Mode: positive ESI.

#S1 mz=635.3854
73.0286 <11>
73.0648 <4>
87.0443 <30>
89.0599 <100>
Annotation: [M+H]+ of C28H58O15, probably HO-PEG14-OH, OCCOCCOCCOCCOCCOCCOCCOCCOCCOCCOCCOCCOCCOCCO. Likely class: Organooxygen compounds. This scan alone may not settle the call. Energy setting: 80.
Assigned peaks: 89.0599 = C4H9O2+ from *CCOCCO; 87.0443 = C4H7O2+; 73.0648 = C4H9O+; 73.0286 = C3H5O2+
Chance of each structure for C28H58O15 [M+H]+: HO-PEG14-OH, OCCOCCOCCOCCOCCOCCOCCOCCOCCOCCOCCOCCOCCOCCO 77%; other 23%

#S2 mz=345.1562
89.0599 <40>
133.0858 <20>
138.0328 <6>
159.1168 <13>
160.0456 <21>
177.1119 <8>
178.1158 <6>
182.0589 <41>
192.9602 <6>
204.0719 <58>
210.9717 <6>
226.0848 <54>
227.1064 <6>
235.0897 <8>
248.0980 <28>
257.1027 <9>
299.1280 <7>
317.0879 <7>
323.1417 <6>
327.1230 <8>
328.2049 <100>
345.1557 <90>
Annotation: Low-mass fragments fit 159.1168 C12H15+, 133.0858 C6H13O3+, 89.0599 C4H9O2+. Often a marker: 133.0858 (polyethylene glycol unit), 89.0599 (polyethylene glycol unit); isomers are possible. Energy setting: 15.

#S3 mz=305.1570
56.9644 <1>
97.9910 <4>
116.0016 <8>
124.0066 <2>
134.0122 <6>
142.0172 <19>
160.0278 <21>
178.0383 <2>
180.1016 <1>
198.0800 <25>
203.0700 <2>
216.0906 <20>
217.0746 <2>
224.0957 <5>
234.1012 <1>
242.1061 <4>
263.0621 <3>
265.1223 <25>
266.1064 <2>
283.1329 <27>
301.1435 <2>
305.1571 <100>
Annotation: The ion is C12H26NaO7+. Another ion of the same compound would help confirm this. Energy setting: 30.

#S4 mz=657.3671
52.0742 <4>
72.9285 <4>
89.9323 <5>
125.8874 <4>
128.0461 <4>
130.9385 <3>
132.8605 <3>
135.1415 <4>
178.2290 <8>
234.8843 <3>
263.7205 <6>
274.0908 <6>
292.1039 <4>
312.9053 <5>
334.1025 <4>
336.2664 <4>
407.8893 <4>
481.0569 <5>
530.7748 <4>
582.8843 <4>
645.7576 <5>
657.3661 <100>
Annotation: Ion formula probably C28H58NaO15+. Another ion of the same compound would help confirm this. Energy setting: 15.

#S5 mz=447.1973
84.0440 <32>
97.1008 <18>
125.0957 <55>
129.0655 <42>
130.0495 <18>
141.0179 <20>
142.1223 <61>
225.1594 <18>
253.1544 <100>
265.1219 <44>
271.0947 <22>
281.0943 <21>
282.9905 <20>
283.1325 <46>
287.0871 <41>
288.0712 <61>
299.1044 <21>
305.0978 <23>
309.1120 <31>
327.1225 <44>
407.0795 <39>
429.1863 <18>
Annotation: Ion formula probably C19H31N2O10+. Energy setting: 25.
Assigned peaks: 429.1863 = C19H29N2O9+; 305.0978 = C11H17N2O8+; 288.0712 = C11H14NO8+; 287.0871 = C11H15N2O7+; 283.1325 = C18H19O3+; 265.1219 = C18H17O2+; 253.1544 = C13H21N2O3+; 225.1594 = C12H21N2O2+; 142.1223 = C8H16NO+; 141.0179 = C6H5O4+; 130.0495 = C5H8NO3+; 129.0655 = C5H9N2O2+; 125.0957 = C8H13O+; 97.1008 = C7H13+; 84.0440 = C4H6NO+

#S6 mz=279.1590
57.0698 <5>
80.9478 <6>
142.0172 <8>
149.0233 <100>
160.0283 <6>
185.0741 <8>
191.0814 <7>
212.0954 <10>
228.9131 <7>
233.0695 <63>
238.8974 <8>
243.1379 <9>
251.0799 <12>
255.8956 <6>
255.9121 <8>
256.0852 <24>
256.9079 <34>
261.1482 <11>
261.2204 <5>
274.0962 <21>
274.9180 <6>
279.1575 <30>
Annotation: Ion formula probably C16H23O4+. Energy setting: 15.

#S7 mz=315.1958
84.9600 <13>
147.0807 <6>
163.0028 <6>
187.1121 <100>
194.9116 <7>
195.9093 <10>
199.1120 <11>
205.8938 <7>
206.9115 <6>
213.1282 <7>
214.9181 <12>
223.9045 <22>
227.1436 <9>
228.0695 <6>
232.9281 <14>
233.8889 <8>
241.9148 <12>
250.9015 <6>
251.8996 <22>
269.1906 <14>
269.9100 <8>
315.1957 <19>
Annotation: [M+H]+ of C20H26O3; probably CC(C)c1ccc2c(c1)C(=O)CC1C(C)(C(=O)O)CCCC21C or a near isomer. Likely class: Prenol lipids. Energy setting: 30.
Assigned peaks: 315.1957 = precursor; 269.1906 = C19H25O+; 227.1436 = C16H19O+; 213.1282 = C15H17O+; 199.1120 = C14H15O+; 187.1121 = C13H15O+; 147.0807 = C10H11O+
Chance of each structure for C20H26O3 [M+H]+: CC(C)c1ccc2c(c1)C(=O)CC1C(C)(C(=O)O)CCCC21C 13%; CC(C)c1ccc2c(c1)C(=O)CC1C(C)(OC=O)CCCC21C 4%; C=CCOc1ccc2c(c1)C1(C)CCCC(C)(C(=O)O)C1CC2 3%; other 80%

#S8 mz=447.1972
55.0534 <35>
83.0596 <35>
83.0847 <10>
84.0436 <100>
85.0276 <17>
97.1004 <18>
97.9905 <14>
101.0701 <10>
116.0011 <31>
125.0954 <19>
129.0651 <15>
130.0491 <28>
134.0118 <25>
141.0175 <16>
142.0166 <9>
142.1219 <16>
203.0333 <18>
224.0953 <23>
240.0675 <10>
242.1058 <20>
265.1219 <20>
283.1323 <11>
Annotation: Ion formula probably C19H31N2O10+. This scan alone may not settle the call. Energy setting: 50.
Assigned peaks: 265.1219 = C18H17O2+; 242.1058 = C14H14N2O2+•; 224.0953 = C14H12N2O+•; 203.0333 = C11H7O4+; 142.1219 = C8H16NO+; 141.0175 = C6H5O4+; 130.0491 = C5H8NO3+; 129.0651 = C5H9N2O2+; 125.0954 = C8H13O+; 97.1004 = C7H13+; 85.0276 = C4H5O2+; 84.0436 = C4H6NO+; 83.0847 = C6H11+; 83.0596 = C4H7N2+; 55.0534 = C4H7+

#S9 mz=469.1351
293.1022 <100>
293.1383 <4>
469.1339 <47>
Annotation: Ion formula probably C21H25O12+. This scan alone may not settle the call. Energy setting: 10.
Assigned peaks: 469.1339 = precursor; 293.1383 = C16H21O5+; 293.1022 = C15H17O6+

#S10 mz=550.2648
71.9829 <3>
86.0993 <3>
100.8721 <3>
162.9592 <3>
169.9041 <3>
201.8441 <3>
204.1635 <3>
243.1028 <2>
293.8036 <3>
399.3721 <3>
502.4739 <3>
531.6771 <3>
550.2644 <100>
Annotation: Ion formula probably C28H40NO10+. This scan alone may not settle the call. Energy setting: 15.

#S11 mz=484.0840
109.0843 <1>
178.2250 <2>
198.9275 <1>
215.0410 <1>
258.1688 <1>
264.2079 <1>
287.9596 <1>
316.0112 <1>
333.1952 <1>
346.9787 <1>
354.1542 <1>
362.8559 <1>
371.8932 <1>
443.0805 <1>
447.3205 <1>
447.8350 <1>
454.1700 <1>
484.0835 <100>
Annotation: Ion formula probably C21H23ClNO8S+. This scan alone may not settle the call. Energy setting: 10.

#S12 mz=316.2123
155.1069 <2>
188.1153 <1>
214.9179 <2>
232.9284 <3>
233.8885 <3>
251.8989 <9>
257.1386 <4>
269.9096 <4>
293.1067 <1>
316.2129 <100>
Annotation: Ion formula probably C16H30NO5+. Energy setting: 15.

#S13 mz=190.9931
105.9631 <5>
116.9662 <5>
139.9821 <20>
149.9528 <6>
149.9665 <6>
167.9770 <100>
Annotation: Likely inorganic or metal-containing ion. Energy setting: 15.

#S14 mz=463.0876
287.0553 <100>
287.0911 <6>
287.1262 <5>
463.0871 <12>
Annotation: [M+H]+ of C21H18O12; probably Kaempferol 3-glucuronide, O=C(O)C1OC(Oc2c(-c3ccc(O)cc3)oc3cc(O)cc(O)c3c2=O)C(O)C(O)C1O or a near isomer. Likely class: Flavonoids. This scan alone may not settle the call. Energy setting: 10.
Assigned peaks: 463.0871 = precursor; 287.0911 = C16H15O5+; 287.0553 = C15H11O6+
Chance of each structure for C21H18O12 [M+H]+: Kaempferol 3-glucuronide, O=C(O)C1OC(Oc2c(-c3ccc(O)cc3)oc3cc(O)cc(O)c3c2=O)C(O)C(O)C1O 29%; other 71%

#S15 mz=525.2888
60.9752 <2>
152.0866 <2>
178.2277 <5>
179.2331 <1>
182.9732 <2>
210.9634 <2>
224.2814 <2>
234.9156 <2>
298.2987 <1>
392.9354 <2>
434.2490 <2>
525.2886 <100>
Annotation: Ion formula probably C22H46NaO12+. Another ion of the same compound would help confirm this. Energy setting: 15.

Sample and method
Source given for the study: Homo sapiens
Project: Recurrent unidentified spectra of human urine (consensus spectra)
